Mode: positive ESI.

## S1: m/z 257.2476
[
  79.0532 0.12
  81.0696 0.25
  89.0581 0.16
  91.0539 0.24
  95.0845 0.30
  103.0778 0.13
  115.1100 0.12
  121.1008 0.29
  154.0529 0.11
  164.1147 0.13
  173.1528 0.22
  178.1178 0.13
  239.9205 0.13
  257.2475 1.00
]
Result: C16H33O2+; most likely C16H32O2 as [M+H]+. No structure assigned. Estimated probability 0.79. Retention time: 247 s.
Chance of each structure for C16H32O2 [M+H]+: Methyl pentadecanoate, CCCCCCCCCCCCCCC(=O)OC: 28% | none of these: 72%
Peak assignments: m/z 257.2475 precursor | m/z 173.1528 C10H21O2+ (loss of C6H12) | m/z 121.1008 C9H13+ | m/z 115.1100 C7H15O+ | m/z 95.0845 C7H11+ | m/z 81.0696 C6H9+ | m/z 79.0532 C6H7+

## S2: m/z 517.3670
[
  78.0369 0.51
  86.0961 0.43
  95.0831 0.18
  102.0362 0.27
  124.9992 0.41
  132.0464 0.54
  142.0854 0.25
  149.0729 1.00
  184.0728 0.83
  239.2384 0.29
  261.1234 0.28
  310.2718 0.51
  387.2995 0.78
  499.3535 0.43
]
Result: Mass differences fit H2O to 499.3535. Small ions: 86.0961 C5H12N+. Candidate ion formulas, none certain: C27H53N2O5S+ (92% of fragment height). Retention time: 230 s.

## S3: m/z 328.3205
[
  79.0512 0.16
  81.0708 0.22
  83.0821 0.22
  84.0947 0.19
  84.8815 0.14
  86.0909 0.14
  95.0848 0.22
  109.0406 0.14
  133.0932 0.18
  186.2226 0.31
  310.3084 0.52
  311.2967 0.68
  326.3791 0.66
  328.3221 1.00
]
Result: Ion formula C20H42NO2+; adduct and structure open. Retention time: 234 s.

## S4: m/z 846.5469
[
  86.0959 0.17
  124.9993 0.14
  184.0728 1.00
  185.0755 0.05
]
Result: A weak lead: PC 36:4;O4, C44H80NO12P, [M+H]+. Estimated probability 0.51. Retention time: 234 s.
Peak assignments: m/z 86.0959 C5H12N+

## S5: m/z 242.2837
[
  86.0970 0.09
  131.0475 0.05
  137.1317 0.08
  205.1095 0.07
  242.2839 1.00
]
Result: Ion formula C16H36N+; adduct and structure open. Retention time: 239 s.

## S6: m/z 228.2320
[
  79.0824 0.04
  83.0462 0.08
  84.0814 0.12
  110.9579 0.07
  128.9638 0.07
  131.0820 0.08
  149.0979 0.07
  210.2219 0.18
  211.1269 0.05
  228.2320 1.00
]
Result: Tentative composition C14H30NO+. Retention time: 232 s.

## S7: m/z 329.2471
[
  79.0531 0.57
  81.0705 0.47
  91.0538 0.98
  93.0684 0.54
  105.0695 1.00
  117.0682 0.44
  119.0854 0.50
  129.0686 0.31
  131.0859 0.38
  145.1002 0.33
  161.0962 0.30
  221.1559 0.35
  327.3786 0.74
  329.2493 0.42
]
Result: C22H33O2+; most likely C22H32O2 as [M+H]+. No structure assigned. Estimated probability 0.71. Retention time: 231 s.
Chance of each structure for C22H32O2 [M+H]+: C=C(C)C1(O)CCC2C3CCC4CC(=O)C=CC4(C)C3CCC21C: 21% | none of these: 79%
Peak assignments: m/z 329.2493 precursor | m/z 161.0962 C11H13O+ | m/z 145.1002 C11H13+ | m/z 131.0859 C10H11+ | m/z 129.0686 C10H9+ | m/z 119.0854 C9H11+ | m/z 117.0682 C9H9+ | m/z 105.0695 C8H9+ | m/z 93.0684 C7H9+ | m/z 91.0538 C7H7+ | m/z 81.0705 C6H9+ | m/z 79.0531 C6H7+

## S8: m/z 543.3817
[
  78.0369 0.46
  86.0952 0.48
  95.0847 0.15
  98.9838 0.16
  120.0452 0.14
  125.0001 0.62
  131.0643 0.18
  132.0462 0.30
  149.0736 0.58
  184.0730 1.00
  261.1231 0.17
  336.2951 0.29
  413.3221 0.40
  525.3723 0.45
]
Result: Mass differences fit H2O to 525.3723. Small ions: 86.0952 C5H12N+. Retention time: 238 s.

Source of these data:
Source: Mus musculus
Mass spectrometer: maXis
Health: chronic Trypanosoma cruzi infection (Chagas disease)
Material: heart tissue
Title: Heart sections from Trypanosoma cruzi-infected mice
